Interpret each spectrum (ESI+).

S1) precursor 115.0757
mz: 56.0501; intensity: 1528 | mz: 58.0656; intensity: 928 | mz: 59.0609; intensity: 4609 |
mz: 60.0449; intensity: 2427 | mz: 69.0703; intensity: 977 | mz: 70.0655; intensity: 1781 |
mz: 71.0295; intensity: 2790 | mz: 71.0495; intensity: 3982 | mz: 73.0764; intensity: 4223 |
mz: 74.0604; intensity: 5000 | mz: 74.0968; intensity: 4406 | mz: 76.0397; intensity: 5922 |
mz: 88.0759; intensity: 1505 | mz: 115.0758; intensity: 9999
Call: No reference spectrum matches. No confident formula. Precursor loses CH2O2 to 69.0703. By mass alone: 74.0604 C3H8NO+, 73.0764 C3H9N2+, 71.0495 C4H7O+, 70.0655 C4H8N+, 69.0703 C5H9+, 60.0449 C2H6NO+, 59.0609 C2H7N2+, 58.0656 C3H8N+, 56.0501 C3H6N+. It comes off at 308 s.

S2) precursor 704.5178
mz: 57.0704; intensity: 1734; ion: C4H9+ | mz: 71.0859; intensity: 2214; ion: C5H11+ | mz: 73.0652; intensity: 870; ion: C4H9O+ |
mz: 83.0859; intensity: 321 | mz: 85.1014; intensity: 2312; ion: C6H13+ | mz: 87.0443; intensity: 1289; ion: C4H7O2+ |
mz: 89.0599; intensity: 9999; ion: C4H9O2+ | mz: 90.0633; intensity: 365 | mz: 117.0914; intensity: 885; ion: C6H13O2+ |
mz: 130.0869; intensity: 361 | mz: 131.0708; intensity: 378 | mz: 133.0865; intensity: 4602; ion: C6H13O3+ |
mz: 134.0899; intensity: 342 | mz: 177.1128; intensity: 1446; ion: C8H17O4+
Call: [M+NH4]+ of C34H70O13; a weak lead is CCCCCCCCCCOCCOCCOCCOCCOCCOCCOCCOCCOCCOCCOCCOCCO or something close to it. Likely class: Organooxygen compounds. It comes off at 309 s.
Chance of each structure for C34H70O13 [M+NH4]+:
- CCCCCCCCCCOCCOCCOCCOCCOCCOCCOCCOCCOCCOCCOCCOCCO (58%)
- other (42%)

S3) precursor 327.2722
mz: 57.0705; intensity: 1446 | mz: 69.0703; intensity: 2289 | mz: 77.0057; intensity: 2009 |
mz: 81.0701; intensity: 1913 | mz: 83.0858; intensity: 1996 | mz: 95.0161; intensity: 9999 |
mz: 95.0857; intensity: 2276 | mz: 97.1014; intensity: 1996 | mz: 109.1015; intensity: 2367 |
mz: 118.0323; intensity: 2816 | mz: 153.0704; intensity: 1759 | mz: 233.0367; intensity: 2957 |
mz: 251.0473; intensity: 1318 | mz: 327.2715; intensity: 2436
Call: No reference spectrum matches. No confident formula. By mass alone: 109.1015 C8H13+, 97.1014 C7H13+, 95.0857 C7H11+, 83.0858 C6H11+, 81.0701 C6H9+, 69.0703 C5H9+, 57.0705 C4H9+. It comes off at 309 s.

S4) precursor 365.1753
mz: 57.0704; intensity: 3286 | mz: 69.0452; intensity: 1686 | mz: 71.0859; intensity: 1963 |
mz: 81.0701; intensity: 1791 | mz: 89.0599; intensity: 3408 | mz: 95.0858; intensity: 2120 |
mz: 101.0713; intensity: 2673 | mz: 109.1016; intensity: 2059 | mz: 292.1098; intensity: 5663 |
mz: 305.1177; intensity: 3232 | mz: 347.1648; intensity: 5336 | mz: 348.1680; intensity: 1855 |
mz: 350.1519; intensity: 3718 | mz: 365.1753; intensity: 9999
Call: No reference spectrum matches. Formula candidates: C15H29N2O6S+ 0.09. Precursor loses H2O to 347.1648. By mass alone: 109.1016 C8H13+, 101.0713 C4H9N2O+, 95.0858 C7H11+, 89.0599 C4H9O2+, 81.0701 C6H9+, 71.0859 C5H11+, 69.0452 C3H5N2+, 57.0704 C4H9+. It comes off at 309 s.

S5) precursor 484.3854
mz: 57.0704; intensity: 2004; ion: C4H9+ | mz: 71.0859; intensity: 2290; ion: C5H11+ | mz: 73.0652; intensity: 567; ion: C4H9O+ |
mz: 83.0858; intensity: 383 | mz: 85.1014; intensity: 2359; ion: C6H13+ | mz: 87.0443; intensity: 469; ion: C4H7O2+ |
mz: 89.0599; intensity: 9999; ion: C4H9O2+ | mz: 90.0633; intensity: 488 | mz: 117.0914; intensity: 458; ion: C6H13O2+ |
mz: 133.0865; intensity: 5165; ion: C6H13O3+ | mz: 177.1128; intensity: 1431; ion: C8H17O4+ | mz: 229.2167; intensity: 525; ion: C14H29O2+ |
mz: 327.2019; intensity: 769; ion: C14H31O8+ | mz: 467.3588; intensity: 715; ion: C24H51O8+ (loss of NH3)
Call: [M+NH4]+ of C24H50O8; a weak lead is CCCCCCCCCCOCCOCCOCCOCCOCCOCCOCCO or something close to it. Likely class: Organooxygen compounds. It comes off at 310 s.
Chance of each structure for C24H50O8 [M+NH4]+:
- CCCCCCCCCCOCCOCCOCCOCCOCCOCCOCCO (68%)
- other (32%)

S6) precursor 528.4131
mz: 57.0705; intensity: 1787; ion: C4H9+ | mz: 71.0859; intensity: 2308; ion: C5H11+ | mz: 73.0652; intensity: 637; ion: C4H9O+ |
mz: 83.0858; intensity: 511; ion: C6H11+ | mz: 85.1014; intensity: 2434; ion: C6H13+ | mz: 87.0443; intensity: 997; ion: C4H7O2+ |
mz: 89.0599; intensity: 9999; ion: C4H9O2+ | mz: 90.0633; intensity: 428 | mz: 117.0914; intensity: 621; ion: C6H13O2+ |
mz: 133.0865; intensity: 4980; ion: C6H13O3+ | mz: 134.0898; intensity: 353 | mz: 177.1127; intensity: 1579; ion: C8H17O4+ |
mz: 229.2167; intensity: 547; ion: C14H29O2+ | mz: 511.3880; intensity: 376
Call: Likely CCCCCCCCCCOCCOCCOCCOCCOCCOCCOCCOCCO or a close isomer (C26H54O9, [M+NH4]+). Likely class: Organooxygen compounds. It comes off at 311 s.
Chance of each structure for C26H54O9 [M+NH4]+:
- CCCCCCCCCCOCCOCCOCCOCCOCCOCCOCCOCCO (70%)
- other (30%)

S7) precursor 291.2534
mz: 57.0705; intensity: 4707; ion: C4H9+ | mz: 69.0703; intensity: 1540; ion: C5H9+ | mz: 71.0859; intensity: 4514; ion: C5H11+ |
mz: 81.0702; intensity: 1784; ion: C6H9+ | mz: 83.0859; intensity: 1077; ion: C6H11+ | mz: 85.1015; intensity: 3693; ion: C6H13+ |
mz: 89.0600; intensity: 9320 | mz: 95.0858; intensity: 2981; ion: C7H11+ | mz: 109.1016; intensity: 2262; ion: C8H13+ |
mz: 123.1174; intensity: 1083; ion: C9H15+ | mz: 133.0865; intensity: 1655 | mz: 149.0238; intensity: 9999 |
mz: 151.0970; intensity: 2280; ion: C6H15O4+ | mz: 250.1891; intensity: 1587
Call: Likely formula C16H34O4 ([M+H]+, ion C16H35O4+). It comes off at 313 s.
Chance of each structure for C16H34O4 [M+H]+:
- 2-[2-(2-decoxyethoxy)ethoxy]ethanol, CCCCCCCCCCOCCOCCOCCO (20%)
- 2-[2-[2-(7-methylnonoxy)ethoxy]ethoxy]ethanol, CCC(C)CCCCCCOCCOCCOCCO (7%)
- 2-[2-[2-(6-ethyloctoxy)ethoxy]ethoxy]ethanol, CCC(CC)CCCCCOCCOCCOCCO (6%)
- 2-[2-[2-(4-methylnonoxy)ethoxy]ethoxy]ethanol, CCCCCC(C)CCCOCCOCCOCCO (5%)
- 2-[2-(2-decan-2-yloxyethoxy)ethoxy]ethanol, CCCCCCCCC(C)OCCOCCOCCO (4%)
- other (58%)

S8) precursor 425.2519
mz: 57.0704; intensity: 1510; ion: C4H9+ | mz: 71.0859; intensity: 784; ion: C5H11+ | mz: 81.0702; intensity: 839; ion: C6H9+ |
mz: 87.0443; intensity: 1072; ion: C4H7O2+ | mz: 89.0599; intensity: 1229; ion: C4H9O2+ | mz: 95.0858; intensity: 983; ion: C7H11+ |
mz: 109.1016; intensity: 1008; ion: C8H13+ | mz: 149.0238; intensity: 1033; ion: C8H5O3+ | mz: 333.2406; intensity: 3125; ion: C19H34NaO3+ (loss of C2H4O4) |
mz: 334.2442; intensity: 904 | mz: 379.2462; intensity: 5092; ion: C20H36NaO5+ (loss of CH2O2) | mz: 380.2496; intensity: 1385 |
mz: 407.3458; intensity: 1861 | mz: 425.2517; intensity: 9999; ion: precursor
Call: Best ion formula, uncertain: C21H38NaO7+. It comes off at 313 s.

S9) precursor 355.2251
mz: 57.0705; intensity: 8857; ion: C4H9+ | mz: 69.0703; intensity: 2751; ion: C5H9+ | mz: 81.0702; intensity: 3405; ion: C6H9+ |
mz: 83.0858; intensity: 4528; ion: C6H11+ | mz: 89.0599; intensity: 3420; ion: C4H9O2+ | mz: 95.0857; intensity: 4602; ion: C7H11+ |
mz: 97.1014; intensity: 2221; ion: C7H13+ | mz: 101.0964; intensity: 2029; ion: C6H13O+ | mz: 109.1016; intensity: 6186; ion: C8H13+ |
mz: 121.0653; intensity: 6791; ion: C8H9O+ | mz: 123.1173; intensity: 2695; ion: C9H15+ | mz: 165.0915; intensity: 5214; ion: C10H13O2+ |
mz: 199.0739; intensity: 5078; ion: C6H16O5P+ | mz: 227.1283; intensity: 9999
Call: Best ion formula, uncertain: C16H36O6P+. It comes off at 314 s.
Chance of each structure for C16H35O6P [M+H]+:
- CCCCOCCOP(=O)(OCCCC)OCCOCCCC (in silico) (21%)
- other (79%)

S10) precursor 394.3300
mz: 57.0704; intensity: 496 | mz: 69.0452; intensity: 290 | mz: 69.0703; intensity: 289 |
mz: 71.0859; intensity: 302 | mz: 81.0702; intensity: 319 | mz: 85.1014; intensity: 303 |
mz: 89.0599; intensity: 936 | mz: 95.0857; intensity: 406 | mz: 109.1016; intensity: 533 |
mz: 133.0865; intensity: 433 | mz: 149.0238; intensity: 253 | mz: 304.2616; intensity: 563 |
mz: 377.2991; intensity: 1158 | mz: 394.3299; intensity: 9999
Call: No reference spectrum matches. No confident formula. By mass alone: 133.0865 C6H13O3+, 109.1016 C8H13+, 95.0857 C7H11+, 89.0599 C4H9O2+, 85.1014 C6H13+, 81.0702 C6H9+, 71.0859 C5H11+, 69.0703 C5H9+, 69.0452 C3H5N2+, 57.0704 C4H9+. It comes off at 314 s.

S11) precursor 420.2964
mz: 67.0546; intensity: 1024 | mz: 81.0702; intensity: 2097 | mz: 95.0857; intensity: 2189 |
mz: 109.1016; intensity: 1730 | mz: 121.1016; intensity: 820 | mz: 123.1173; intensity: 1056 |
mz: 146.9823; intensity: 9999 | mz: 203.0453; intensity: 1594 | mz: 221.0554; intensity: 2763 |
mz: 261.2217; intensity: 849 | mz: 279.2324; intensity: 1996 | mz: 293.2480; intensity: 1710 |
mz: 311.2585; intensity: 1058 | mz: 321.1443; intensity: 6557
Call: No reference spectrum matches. No confident formula. By mass alone: 123.1173 C9H15+, 121.1016 C9H13+, 109.1016 C8H13+, 95.0857 C7H11+, 81.0702 C6H9+, 67.0546 C5H7+. It comes off at 315 s.

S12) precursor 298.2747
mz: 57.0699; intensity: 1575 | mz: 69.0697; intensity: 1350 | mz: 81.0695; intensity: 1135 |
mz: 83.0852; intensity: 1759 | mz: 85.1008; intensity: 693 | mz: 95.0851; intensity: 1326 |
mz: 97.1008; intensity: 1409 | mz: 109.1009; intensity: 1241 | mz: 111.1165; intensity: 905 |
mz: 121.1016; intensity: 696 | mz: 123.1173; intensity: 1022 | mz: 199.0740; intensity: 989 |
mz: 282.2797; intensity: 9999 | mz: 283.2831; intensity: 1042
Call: Composition C18H36NO2+; not identified further. It comes off at 315 s.

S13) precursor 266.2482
mz: 57.0704; intensity: 1132; ion: C4H9+ | mz: 69.0703; intensity: 1446; ion: C5H9+ | mz: 81.0702; intensity: 1503; ion: C6H9+ |
mz: 83.0858; intensity: 1503; ion: C6H11+ | mz: 85.0650; intensity: 1299; ion: C5H9O+ | mz: 95.0858; intensity: 2467; ion: C7H11+ |
mz: 97.1014; intensity: 816; ion: C7H13+ | mz: 98.9844; intensity: 2109 | mz: 109.1016; intensity: 3203; ion: C8H13+ |
mz: 123.1173; intensity: 1432; ion: C9H15+ | mz: 126.0919; intensity: 1267; ion: C7H12NO+ | mz: 135.1174; intensity: 850; ion: C10H15+ |
mz: 169.1028; intensity: 1135 | mz: 266.2484; intensity: 9999; ion: precursor
Call: Best ion formula, uncertain: C17H32NO+. It comes off at 315 s.

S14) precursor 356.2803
mz: 57.0705; intensity: 8085; ion: C4H9+ | mz: 67.0547; intensity: 3967; ion: C5H7+ | mz: 69.0703; intensity: 3852; ion: C5H9+ |
mz: 81.0702; intensity: 8241; ion: C6H9+ | mz: 83.0858; intensity: 3830; ion: C6H11+ | mz: 89.0600; intensity: 3215 |
mz: 95.0858; intensity: 9311; ion: C7H11+ | mz: 97.1015; intensity: 2954; ion: C7H13+ | mz: 109.1016; intensity: 7416; ion: C8H13+ |
mz: 121.0653; intensity: 6640; ion: C8H9O+ | mz: 121.1017; intensity: 2639; ion: C9H13+ | mz: 123.1173; intensity: 4089; ion: C9H15+ |
mz: 165.0915; intensity: 4875; ion: C10H13O2+ | mz: 227.1283; intensity: 9999; ion: C12H19O4+
Call: Likely formula C20H34O4 ([M+NH4]+, ion C20H38NO4+). It comes off at 315 s.

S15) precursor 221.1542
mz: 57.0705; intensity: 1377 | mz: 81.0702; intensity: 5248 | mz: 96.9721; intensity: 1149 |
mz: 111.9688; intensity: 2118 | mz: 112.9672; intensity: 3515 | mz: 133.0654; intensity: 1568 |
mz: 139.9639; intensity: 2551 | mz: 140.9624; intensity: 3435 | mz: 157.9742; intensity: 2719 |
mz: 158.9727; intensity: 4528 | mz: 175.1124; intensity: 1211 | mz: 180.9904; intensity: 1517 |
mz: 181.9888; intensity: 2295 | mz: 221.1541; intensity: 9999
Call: Best ion formula, uncertain: C14H21O2+. It comes off at 316 s.

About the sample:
Instrument: Q-Exactive
Run type: blank
Project: assorted dataset
